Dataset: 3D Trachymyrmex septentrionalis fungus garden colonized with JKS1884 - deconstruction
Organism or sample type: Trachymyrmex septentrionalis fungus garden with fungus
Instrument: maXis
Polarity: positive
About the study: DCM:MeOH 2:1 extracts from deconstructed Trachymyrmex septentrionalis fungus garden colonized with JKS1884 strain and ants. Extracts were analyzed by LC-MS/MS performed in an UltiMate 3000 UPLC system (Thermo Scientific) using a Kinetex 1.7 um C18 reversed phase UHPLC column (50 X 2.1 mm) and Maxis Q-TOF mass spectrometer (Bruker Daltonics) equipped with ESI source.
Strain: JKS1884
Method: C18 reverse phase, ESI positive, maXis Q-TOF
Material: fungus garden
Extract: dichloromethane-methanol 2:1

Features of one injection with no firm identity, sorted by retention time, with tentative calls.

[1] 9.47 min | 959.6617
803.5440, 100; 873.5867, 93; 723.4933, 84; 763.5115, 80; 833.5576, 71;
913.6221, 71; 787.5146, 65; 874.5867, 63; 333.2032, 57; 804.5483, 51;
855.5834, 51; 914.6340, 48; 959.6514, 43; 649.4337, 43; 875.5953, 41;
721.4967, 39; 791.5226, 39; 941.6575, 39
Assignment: Mass differences fit H2O to 941.6575, C2H6O to 913.6221.

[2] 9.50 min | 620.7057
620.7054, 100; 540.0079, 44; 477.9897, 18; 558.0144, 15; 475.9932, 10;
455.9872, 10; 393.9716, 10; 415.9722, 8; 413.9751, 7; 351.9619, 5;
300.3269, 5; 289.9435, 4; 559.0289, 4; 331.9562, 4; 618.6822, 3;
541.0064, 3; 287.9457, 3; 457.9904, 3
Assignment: Likely inorganic or metal-containing ion.

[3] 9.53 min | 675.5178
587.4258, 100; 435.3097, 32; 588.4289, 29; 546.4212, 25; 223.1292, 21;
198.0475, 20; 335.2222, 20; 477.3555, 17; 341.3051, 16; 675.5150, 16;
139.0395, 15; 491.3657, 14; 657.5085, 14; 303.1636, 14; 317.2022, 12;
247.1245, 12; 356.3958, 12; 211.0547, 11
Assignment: Candidate ion formulas, none certain: C36H71N2O9+, score 0.30. Mass differences fit H2O to 657.5085. By mass alone: 139.0395 C7H7O3+.

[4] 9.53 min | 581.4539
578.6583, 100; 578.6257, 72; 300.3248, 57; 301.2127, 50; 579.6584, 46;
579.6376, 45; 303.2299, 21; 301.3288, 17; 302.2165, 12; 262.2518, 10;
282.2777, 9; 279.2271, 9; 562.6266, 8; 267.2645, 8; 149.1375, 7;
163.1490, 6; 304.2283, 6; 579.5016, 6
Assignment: Best ion formula, uncertain: C36H62NaO4+. Much of the strong signal is not assigned to this ion.

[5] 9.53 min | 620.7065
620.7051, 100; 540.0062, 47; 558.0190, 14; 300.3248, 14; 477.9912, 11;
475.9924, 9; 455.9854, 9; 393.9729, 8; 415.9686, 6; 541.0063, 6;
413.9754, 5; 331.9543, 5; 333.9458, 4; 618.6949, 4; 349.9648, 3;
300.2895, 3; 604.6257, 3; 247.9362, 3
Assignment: Likely inorganic or metal-containing ion.

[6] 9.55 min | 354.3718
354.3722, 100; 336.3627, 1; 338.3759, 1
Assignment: Composition C23H48NO+; not identified further. This scan alone may not settle the call.
Ranked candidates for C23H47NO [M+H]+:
1-(dimethylamino)henicos-12-en-2-ol, CCCCCCCCC=CCCCCCCCCCC(O)CN(C)C (14%)
something else (86%)
Assigned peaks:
336.3627 C23H46N+ loss of H2O
354.3722 C23H48NO+ precursor

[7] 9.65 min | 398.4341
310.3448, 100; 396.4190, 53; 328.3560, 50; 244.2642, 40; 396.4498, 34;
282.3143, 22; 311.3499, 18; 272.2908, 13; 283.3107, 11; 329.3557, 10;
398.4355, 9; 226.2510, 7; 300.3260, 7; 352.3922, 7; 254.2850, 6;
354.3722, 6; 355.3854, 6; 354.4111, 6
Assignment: Best ion formula, uncertain: C26H56NO+. This scan alone may not settle the call.

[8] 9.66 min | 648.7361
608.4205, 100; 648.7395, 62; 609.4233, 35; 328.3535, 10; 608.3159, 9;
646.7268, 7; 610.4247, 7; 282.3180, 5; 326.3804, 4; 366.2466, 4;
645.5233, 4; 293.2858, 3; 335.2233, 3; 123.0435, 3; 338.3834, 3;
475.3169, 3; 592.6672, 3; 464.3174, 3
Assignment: Best ion formula, uncertain: C45H94N+. This scan alone may not settle the call. Much of the strong signal is not assigned to this ion.

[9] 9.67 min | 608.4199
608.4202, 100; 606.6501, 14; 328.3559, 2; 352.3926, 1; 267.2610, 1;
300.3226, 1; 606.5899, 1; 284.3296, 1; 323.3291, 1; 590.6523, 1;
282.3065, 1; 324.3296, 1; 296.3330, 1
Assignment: Best ion formula, uncertain: C36H60NNaO3P+. This ion alone may not settle the call.

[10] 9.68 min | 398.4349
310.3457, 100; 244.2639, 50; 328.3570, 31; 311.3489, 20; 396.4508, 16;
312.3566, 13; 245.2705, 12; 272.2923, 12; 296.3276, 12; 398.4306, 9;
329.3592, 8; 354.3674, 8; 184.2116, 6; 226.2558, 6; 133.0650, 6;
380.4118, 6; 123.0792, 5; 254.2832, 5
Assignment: Best ion formula, uncertain: C26H56NO+. This scan alone may not settle the call.
Assigned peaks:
244.2639 C15H34NO+ loss of C11H22
254.2832 C17H36N+ loss of C9H20O
310.3457 C21H44N+ loss of C5H12O
328.3570 C21H46NO+ loss of C5H10

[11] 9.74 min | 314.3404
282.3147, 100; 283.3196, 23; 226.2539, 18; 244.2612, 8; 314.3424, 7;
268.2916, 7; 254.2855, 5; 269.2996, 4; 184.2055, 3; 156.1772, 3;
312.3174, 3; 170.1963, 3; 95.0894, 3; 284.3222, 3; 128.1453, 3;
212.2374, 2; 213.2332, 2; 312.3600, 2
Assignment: Candidate ion formulas, none certain: C20H44NO+, score 0.60. Top candidate: [M+H]+ of C20H43NO. Under C20H44NO+: assigned ions: 282.3147 C19H40N+, 254.2855 C17H36N+, 226.2539 C15H32N+. Mass differences fit CH4O to 282.3147.

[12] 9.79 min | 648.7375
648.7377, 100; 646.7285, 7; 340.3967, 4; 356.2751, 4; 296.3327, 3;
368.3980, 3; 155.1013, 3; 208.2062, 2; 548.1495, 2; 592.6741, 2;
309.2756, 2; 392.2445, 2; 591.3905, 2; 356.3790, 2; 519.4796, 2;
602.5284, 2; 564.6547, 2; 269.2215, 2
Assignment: Best ion formula, uncertain: C45H94N+.

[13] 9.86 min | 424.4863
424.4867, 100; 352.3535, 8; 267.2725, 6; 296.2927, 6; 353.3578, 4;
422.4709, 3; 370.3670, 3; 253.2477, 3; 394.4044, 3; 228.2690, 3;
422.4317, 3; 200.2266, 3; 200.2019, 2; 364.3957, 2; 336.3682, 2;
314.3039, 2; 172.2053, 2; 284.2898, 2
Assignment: Best ion formula, uncertain: C29H62N+.

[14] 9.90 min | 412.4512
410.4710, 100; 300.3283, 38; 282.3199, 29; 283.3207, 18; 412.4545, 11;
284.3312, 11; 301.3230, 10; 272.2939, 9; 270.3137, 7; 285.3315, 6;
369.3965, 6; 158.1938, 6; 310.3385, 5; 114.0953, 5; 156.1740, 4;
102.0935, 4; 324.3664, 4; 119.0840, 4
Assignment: Best ion formula, uncertain: C27H58NO+. This scan alone may not settle the call. Much of the strong signal is not assigned to this ion.

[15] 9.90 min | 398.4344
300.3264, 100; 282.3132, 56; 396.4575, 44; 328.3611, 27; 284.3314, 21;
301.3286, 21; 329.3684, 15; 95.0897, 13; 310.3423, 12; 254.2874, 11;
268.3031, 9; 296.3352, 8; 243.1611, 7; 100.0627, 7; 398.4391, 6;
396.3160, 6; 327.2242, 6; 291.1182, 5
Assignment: Best ion formula, uncertain: C26H56NO+.

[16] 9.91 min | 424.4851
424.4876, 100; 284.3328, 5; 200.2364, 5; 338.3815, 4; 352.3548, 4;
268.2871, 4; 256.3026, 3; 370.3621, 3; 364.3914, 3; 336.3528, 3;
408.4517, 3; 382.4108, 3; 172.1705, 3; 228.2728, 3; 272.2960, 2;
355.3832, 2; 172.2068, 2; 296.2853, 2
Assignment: Best ion formula, uncertain: C29H62N+. This scan alone may not settle the call.

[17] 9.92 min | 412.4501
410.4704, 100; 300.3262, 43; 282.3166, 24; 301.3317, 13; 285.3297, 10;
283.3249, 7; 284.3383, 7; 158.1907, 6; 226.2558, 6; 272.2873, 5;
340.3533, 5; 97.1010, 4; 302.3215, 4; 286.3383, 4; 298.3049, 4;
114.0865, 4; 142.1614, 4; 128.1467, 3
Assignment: Best ion formula, uncertain: C27H58NO+.

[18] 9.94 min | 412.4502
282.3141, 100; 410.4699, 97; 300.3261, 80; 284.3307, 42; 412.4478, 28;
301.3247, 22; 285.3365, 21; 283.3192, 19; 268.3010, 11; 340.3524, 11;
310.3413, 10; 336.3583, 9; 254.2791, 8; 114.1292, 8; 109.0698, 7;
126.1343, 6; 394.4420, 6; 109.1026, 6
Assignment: Composition C27H58NO+; not identified further. This scan alone may not settle the call.

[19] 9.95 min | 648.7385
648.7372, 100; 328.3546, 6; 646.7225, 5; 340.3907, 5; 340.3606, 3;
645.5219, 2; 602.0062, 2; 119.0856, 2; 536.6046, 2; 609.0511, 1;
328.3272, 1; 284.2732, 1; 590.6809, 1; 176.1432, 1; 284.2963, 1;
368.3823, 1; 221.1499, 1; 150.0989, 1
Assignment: Best ion formula, uncertain: C45H94N+. This scan alone may not settle the call.

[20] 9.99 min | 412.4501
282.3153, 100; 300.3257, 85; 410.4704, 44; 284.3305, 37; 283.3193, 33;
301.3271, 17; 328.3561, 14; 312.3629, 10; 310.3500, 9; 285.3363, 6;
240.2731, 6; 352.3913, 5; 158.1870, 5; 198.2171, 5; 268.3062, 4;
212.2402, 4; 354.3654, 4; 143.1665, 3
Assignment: Likely formula C27H58NO ([M]+, ion C27H58NO+). Class: Organonitrogen compounds. This scan alone may not settle the call.
Assigned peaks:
282.3153 C19H40N+ loss of C8H18O
284.3305 C19H42N+ loss of C8H16O
300.3257 C19H42NO+ loss of C8H16
312.3629 C21H46N+ loss of C6H12O
328.3561 C21H46NO+ loss of C6H12

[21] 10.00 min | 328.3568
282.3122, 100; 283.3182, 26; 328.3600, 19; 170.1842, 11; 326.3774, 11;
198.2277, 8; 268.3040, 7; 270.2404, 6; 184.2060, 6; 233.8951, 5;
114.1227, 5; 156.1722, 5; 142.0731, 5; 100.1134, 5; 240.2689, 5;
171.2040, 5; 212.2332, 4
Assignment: Composition C21H46NO+; not identified further. This scan alone may not settle the call. Much of the strong signal is not assigned to this ion.

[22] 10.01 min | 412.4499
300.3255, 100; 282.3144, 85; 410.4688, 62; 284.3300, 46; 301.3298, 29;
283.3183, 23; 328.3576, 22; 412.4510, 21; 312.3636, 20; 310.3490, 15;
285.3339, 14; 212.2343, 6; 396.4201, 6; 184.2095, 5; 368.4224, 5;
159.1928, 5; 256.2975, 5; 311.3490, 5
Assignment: Likely formula C27H58NO ([M]+, ion C27H58NO+). This scan alone may not settle the call.
Assigned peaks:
282.3144 C19H40N+ loss of C8H18O
300.3255 C19H42NO+ loss of C8H16
310.3490 C21H44N+ loss of C6H14O
312.3636 C21H46N+ loss of C6H12O
328.3576 C21H46NO+ loss of C6H12
396.4201 C26H54NO+ loss of CH4
412.4510 C27H58NO+ precursor

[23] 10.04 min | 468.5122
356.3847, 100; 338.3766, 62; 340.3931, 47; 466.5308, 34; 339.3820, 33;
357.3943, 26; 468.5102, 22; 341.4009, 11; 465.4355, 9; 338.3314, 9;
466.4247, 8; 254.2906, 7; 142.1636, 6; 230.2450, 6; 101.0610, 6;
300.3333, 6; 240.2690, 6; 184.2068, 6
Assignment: Best ion formula, uncertain: C31H66NO+.

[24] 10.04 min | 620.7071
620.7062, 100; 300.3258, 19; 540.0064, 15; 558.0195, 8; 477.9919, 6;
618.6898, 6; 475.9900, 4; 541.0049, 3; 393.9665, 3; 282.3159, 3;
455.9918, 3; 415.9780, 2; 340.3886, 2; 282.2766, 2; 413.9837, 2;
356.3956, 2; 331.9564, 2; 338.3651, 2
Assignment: Likely inorganic or metal-containing ion. This scan alone may not settle the call.

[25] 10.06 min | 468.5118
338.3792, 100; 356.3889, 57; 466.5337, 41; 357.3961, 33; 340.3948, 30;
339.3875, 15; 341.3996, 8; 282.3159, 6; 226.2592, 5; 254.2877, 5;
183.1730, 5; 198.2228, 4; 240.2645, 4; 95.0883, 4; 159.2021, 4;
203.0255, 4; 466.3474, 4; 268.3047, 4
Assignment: Best ion formula, uncertain: C31H66NO+.
Assigned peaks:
198.2228 C13H28N+
282.3159 C19H40N+ loss of C12H26O
338.3792 C23H48N+ loss of C8H18O
340.3948 C23H50N+ loss of C8H16O
356.3889 C23H50NO+ loss of C8H16
